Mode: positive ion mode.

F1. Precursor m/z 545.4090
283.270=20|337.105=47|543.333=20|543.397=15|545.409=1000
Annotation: Ion formula probably C28H58NaO8+. This ion alone may not settle the call. Observed at 8.1 min.

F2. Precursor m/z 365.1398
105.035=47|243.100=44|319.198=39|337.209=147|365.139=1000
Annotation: Composition C20H22NaO5+; not identified further. This scan alone may not settle the call. Observed at 8.1 min.

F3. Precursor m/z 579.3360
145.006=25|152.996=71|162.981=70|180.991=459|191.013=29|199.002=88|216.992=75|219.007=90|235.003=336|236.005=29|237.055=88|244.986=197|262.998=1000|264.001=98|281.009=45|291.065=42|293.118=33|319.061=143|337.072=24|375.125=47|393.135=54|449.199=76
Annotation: Ion formula probably C28H52O10P+. This scan alone may not settle the call. Observed at 8.2 min.

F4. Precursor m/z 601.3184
159.019=16|177.031=30|179.070=129|213.030=14|259.037=159|315.100=401|316.103=54|397.106=15|427.189=17 C19H33NaO7P+|443.186=42|445.200=16|471.182=90 C20H33NaO9P+|472.184=20|489.190=15|499.249=99|500.251=28|501.265=49|527.245=157 C24H41NaO9P+ loss of C4H10O|528.247=46|545.254=170 C24H43NaO10P+ loss of C4H8|546.257=43|601.318=1000 C28H51NaO10P+ (precursor)
Annotation: C28H51NaO10P+; most likely C28H51O10P as [M+Na]+. No structure assigned. This scan alone may not settle the call. Estimated probability 0.71. Observed at 8.2 min.

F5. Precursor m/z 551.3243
224.066=11|449.254=105 C29H34FO3+|450.260=20|451.268=44|452.273=23|477.250=105 C30H34FO4+ loss of C3H10N2|478.255=18|493.247=17 C29H34FN2O4+ loss of C4H10|494.012=18|495.261=45|496.263=23|549.309=72|549.371=20|551.325=1000 C33H44FN2O4+ (precursor)
Annotation: Ion formula probably C33H44FN2O4+. This scan alone may not settle the call. Estimated probability 0.69. Observed at 8.4 min.
Ranked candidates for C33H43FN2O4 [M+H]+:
  Cc1nc2c(cc(C3CCC(C)(C)CC3)n2C)c(-c2cc(F)c3c(c2C)CCCO3)c1C(OC(C)(C)C)C(=O)O 27%
  not listed 73%

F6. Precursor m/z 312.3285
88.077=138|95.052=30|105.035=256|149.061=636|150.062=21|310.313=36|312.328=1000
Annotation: Composition C20H42NO+; not identified further. This scan alone may not settle the call. Observed at 8.9 min.

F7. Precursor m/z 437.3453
95.088=34 C7H11+|147.119=14 C11H15+|149.097=29 C10H13O+|149.134=15 C11H17+|191.183=19|213.126=14|233.188=19|235.168=29 C15H23O2+|281.191=17 C20H25O+|287.238=29 C20H31O+|419.338=17|423.368=18|437.345=1000 C30H45O2+ (precursor)
Annotation: Ion formula probably C30H45O2+. This scan alone may not settle the call. Estimated probability 0.86. Observed at 8.9 min.

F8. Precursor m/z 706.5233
79.066=65|87.046=285 C4H7O2+|99.081=141 C6H11O+|108.087=386|115.077=259 C6H11O2+|117.092=410 C6H13O2+|118.096=40|137.108=152|157.124=234 C9H17O2+|166.129=58|175.134=395 C9H19O3+|184.074=55 C5H15NO4P+|215.166=45 C12H23O3+|233.175=176|291.218=56|309.226=45|365.138=1000|366.141=176|577.263=51|651.340=56|702.960=111|703.465=60
Annotation: Ion formula probably C41H73NO6P+. This ion alone may not settle the call. Estimated probability 0.58. Observed at 9.2 min.

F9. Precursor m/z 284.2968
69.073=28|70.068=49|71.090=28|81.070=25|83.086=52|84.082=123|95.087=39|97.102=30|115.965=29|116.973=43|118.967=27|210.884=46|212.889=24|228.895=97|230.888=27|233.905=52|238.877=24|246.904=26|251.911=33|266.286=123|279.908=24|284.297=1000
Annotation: C18H38NO+; most likely C18H37NO as [M+H]+. No structure assigned. Observed at 9.3 min.

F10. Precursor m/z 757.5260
81.033=10|117.092=46 C6H13O2+|157.104=18|157.123=13|175.133=29 C9H19O3+|184.074=323|185.078=20|186.126=21 C11H17NNa+|215.147=10|233.175=16|313.202=13|331.211=12|389.251=31|447.297=36|448.296=11|505.336=36|563.379=31|621.423=32|622.426=10|679.469=22|737.500=17|757.526=1000 C42H75N2NaO6P+ (precursor)
Annotation: Ion formula probably C42H75N2NaO6P+. This ion alone may not settle the call. Estimated probability 0.87. Observed at 9.4 min.

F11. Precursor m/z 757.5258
99.081=8 C6H11O+|117.092=34 C6H13O2+|157.104=14|175.133=22 C9H19O3+|184.074=168|186.125=20 C11H17NNa+|215.146=10 C15H19O+|233.176=14|313.202=13|331.211=11|389.252=36|447.295=40 C20H45N2NaO5P+|448.301=11|505.338=43|506.342=10|563.380=35|564.383=11|621.422=28|679.465=19|680.470=11|737.505=14|757.526=1000 C42H75N2NaO6P+ (precursor)
Annotation: Ion formula probably C42H75N2NaO6P+. This ion alone may not settle the call. Estimated probability 0.88. Observed at 9.4 min.

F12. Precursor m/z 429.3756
81.071=36 C6H9+|95.087=56 C7H11+|107.087=46 C8H11+|109.102=43 C8H13+|123.118=37 C9H15+|133.103=43 C10H13+|135.117=68 C10H15+|145.102=49 C11H13+|147.117=42 C11H15+|149.096=38 C10H13O+|149.134=42 C11H17+|157.102=60 C12H13+|159.118=67 C12H15+|163.113=50 C11H15O+|173.135=40 C13H17+|175.113=135 C12H15O+|199.150=37 C15H19+|271.208=37 C19H27O+|393.355=96 C29H45+ loss of 2 H2O|411.364=216 C29H47O+ loss of H2O|412.369=52|429.376=1000 C29H49O2+ (precursor)
Annotation: [M+H]+ of C29H48O2; a weak lead is CCC(CCC(C)C1CCC2C3C(=O)C=C4CC(O)CCC4(C)C3CCC12C)C(C)C or something close to it. Estimated probability 0.51. Observed at 9.4 min.
Ranked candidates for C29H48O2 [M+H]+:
  CCC(CCC(C)C1CCC2C3C(=O)C=C4CC(O)CCC4(C)C3CCC12C)C(C)C 35%
  CCC(CCC(C)C1CCC2C3C(C=O)=C4CC(O)CCC4(C)C3CCC12C)C(C)C 7%
  Stigmastane-3,6-dione, CCC(CCC(C)C1CCC2C3CC(=O)C4CC(=O)CCC4(C)C3CCC12C)C(C)C 5%
  not listed 53%

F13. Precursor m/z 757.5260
117.092=27 C6H13O2+|157.105=17|157.123=11 C9H17O2+|175.134=19 C9H19O3+|184.074=104|186.125=16 C11H17NNa+|233.176=16|313.201=13|331.210=12|389.252=29|447.294=34|448.298=9|505.338=33|506.341=7|563.380=29|564.383=7|621.421=22|622.425=9|679.464=21|737.508=16|738.512=9|757.525=1000 C42H75N2NaO6P+ (precursor)
Annotation: Ion formula probably C42H75N2NaO6P+. This ion alone may not settle the call. Estimated probability 0.82. Observed at 9.4 min.

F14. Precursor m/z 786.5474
117.092=34 C6H13O2+|157.107=15|175.133=34 C9H19O3+|184.074=119|186.124=35 C11H17NNa+|215.146=14 C15H19O+|233.175=18 C12H25O4+|313.201=10|331.211=16|389.253=42|447.296=50|448.300=11|505.335=38|506.342=13|563.379=34|621.424=38|622.423=12|679.465=23|680.474=10|737.506=20|738.515=15 C43H74NNaO5P+ loss of CH4O2|786.547=1000 C44H78NNaO7P+ (precursor)
Annotation: Ion formula probably C44H78NNaO7P+. This ion alone may not settle the call. Estimated probability 0.59. Observed at 9.6 min.

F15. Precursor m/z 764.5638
87.045=172 C4H7O2+|99.082=154 C6H11O+|101.100=38|108.087=378|115.076=245 C6H11O2+|117.092=551 C6H13O2+|137.107=167|157.122=216 C9H17O2+|159.140=41 C9H19O2+|166.128=113|175.133=438 C9H19O3+|176.138=53|184.074=1000 C5H15NO4P+|185.077=138|186.079=40|195.148=61|233.175=215 C12H25O4+|291.222=84|337.108=42|367.268=53|761.597=125|762.599=46
Annotation: Ion formula probably C44H79NO7P+. Estimated probability 0.67. Observed at 9.6 min.

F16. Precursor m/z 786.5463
117.092=41 C6H13O2+|157.105=20|157.122=12 C9H17O2+|175.134=22 C9H19O3+|184.074=52|186.125=29 C11H17NNa+|215.146=11 C15H19O+|233.177=18 C12H25O4+|313.198=12|331.213=12|389.252=33|447.296=44|505.337=44|506.342=12|563.379=33|564.383=15|621.420=33|622.424=13|679.464=32|680.467=11|737.509=21|786.546=1000 C44H78NNaO7P+ (precursor)
Annotation: Ion formula probably C44H78NNaO7P+. This ion alone may not settle the call. Estimated probability 0.72. Observed at 9.6 min.

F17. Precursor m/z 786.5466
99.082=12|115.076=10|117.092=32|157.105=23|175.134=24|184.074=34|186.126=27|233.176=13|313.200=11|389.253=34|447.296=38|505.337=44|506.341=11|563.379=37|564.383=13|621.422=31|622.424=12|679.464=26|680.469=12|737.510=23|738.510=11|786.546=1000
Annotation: Ion formula probably C44H78NNaO7P+. This ion alone may not settle the call. Observed at 9.6 min.

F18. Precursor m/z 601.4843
266.281=41|317.173=19|319.186=19 C17H28NaO4+|319.227=60|321.241=327|322.242=89|323.256=26|365.127=22|598.462=18|599.465=94|601.483=1000 C36H66NaO5+ (precursor)
Annotation: C36H66NaO5+; most likely C36H66O5 as [M+Na]+. No structure assigned. Estimated probability 0.71. Observed at 9.9 min.
Ranked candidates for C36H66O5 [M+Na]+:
  CCCCCCC(O)CC=CCCCCCCCC(=O)OC(=O)CCCCCCCC=CCC(O)CCCCCC 7%
  12-[(12R)-12-hydroxyoctadec-9-enoyl]oxyoctadec-2-enoic acid, CCCCCCC(O)CC=CCCCCCCCC(=O)OC(CCCCCC)CCCCCCCCC=CC(=O)O 6%
  not listed 87%

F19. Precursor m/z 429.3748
95.087=43 C7H11+|135.080=69 C9H11O+|137.095=45|149.097=114 C10H13O+|151.077=106 C9H11O2+|163.112=122 C11H15O+|165.055=61|165.091=1000 C10H13O2+|166.095=109|167.072=161|175.113=70 C12H15O+|177.091=177 C11H13O2+|178.095=77|179.073=55|187.112=40 C13H15O+|191.106=153 C12H15O2+|205.124=234 C13H17O2+|219.139=65 C14H19O2+|221.122=43|275.202=51 C18H27O2+|373.306=41|429.375=97 C29H49O2+ (precursor)
Annotation: Ion formula probably C29H49O2+. Estimated probability 0.58. Observed at 10.1 min.
Ranked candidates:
  Cc1c(C)c2c(c(C)c1O)C=CC(C)(CCCC(C)CCCC(C)CCCC(C)C)O2 as [M+H]+ 30%
  Tocopherylquinone, CC1=C(C)C(=O)C(CCC(C)(O)CCCC(C)CCCC(C)CCCC(C)C)=C(C)C1=O as [M+H-H2O]+ 7%
  not listed 63%

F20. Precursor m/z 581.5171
83.087=204 C6H11+|95.086=292 C7H11+|97.102=371 C7H13+|109.102=286 C8H13+|111.118=229 C8H15+|121.102=247 C9H13+|123.118=194 C9H15+|135.117=301 C10H15+|139.112=193 C9H15O+|149.133=379 C11H17+|153.128=315 C10H17O+|161.133=223 C12H17+|163.148=372 C12H19+|167.143=247 C11H19O+|175.148=241 C13H19+|181.159=246 C12H21O+|245.227=680 C18H29+|247.242=589 C18H31+|263.238=959 C18H31O+|265.253=1000 C18H33O+|266.256=213|283.264=608 C18H35O2+
Annotation: [M+H]+ of C36H68O5; a weak lead is 12-[(Z,12R)-12-hydroxyoctadec-9-enoyl]oxyoctadecanoic acid, CCCCCCC(O)CC=CCCCCCCCC(=O)OC(CCCCCC)CCCCCCCCCCC(=O)O or something close to it. Estimated probability 0.51. Observed at 10.1 min.
Ranked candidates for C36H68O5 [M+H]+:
  12-[(Z,12R)-12-hydroxyoctadec-9-enoyl]oxyoctadecanoic acid, CCCCCCC(O)CC=CCCCCCCCC(=O)OC(CCCCCC)CCCCCCCCCCC(=O)O 23%
  not listed 77%

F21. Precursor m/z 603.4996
266.289=17|303.227=7|317.175=11|318.171=6|321.240=87|322.241=12|323.256=208|324.261=40|325.262=7|411.363=42 C27H48NaO+|412.368=100|413.370=16|588.608=7|600.471=7|601.399=6|601.480=55|603.499=1000 C36H68NaO5+ (precursor)
Annotation: Ion formula probably C36H68NaO5+. This ion alone may not settle the call. Estimated probability 0.69. Observed at 10.1 min.

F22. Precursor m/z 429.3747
137.096=35|149.097=97 C10H13O+|151.075=41 C9H11O2+|159.118=47 C12H15+|163.112=115 C11H15O+|165.055=32|165.092=1000 C10H13O2+|166.094=117|167.071=110|175.112=65 C12H15O+|177.090=146 C11H13O2+|187.113=30|188.119=29|191.107=159 C12H15O2+|201.132=44|205.123=141 C13H17O2+|206.127=29|219.139=81 C14H19O2+|233.155=33|261.184=42 C17H25O2+|289.218=32|429.376=141 C29H49O2+ (precursor)
Annotation: Ion formula probably C29H49O2+. Estimated probability 0.58. Observed at 10.2 min.
Ranked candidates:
  Cc1c(C)c2c(c(C)c1O)C=CC(C)(CCCC(C)CCCC(C)CCCC(C)C)O2 as [M+H]+ 30%
  Tocopherylquinone, CC1=C(C)C(=O)C(CCC(C)(O)CCCC(C)CCCC(C)CCCC(C)C)=C(C)C1=O as [M+H-H2O]+ 7%
  not listed 63%

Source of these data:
Sample origin: Homo sapiens
Acquired on: maXis
Preparation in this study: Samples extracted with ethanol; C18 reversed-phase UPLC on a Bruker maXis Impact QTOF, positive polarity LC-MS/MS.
Material: feces
Clinical group: healthy late preterm infant
Method: C18 RP-UPLC maXis Impact positive mode
Accession: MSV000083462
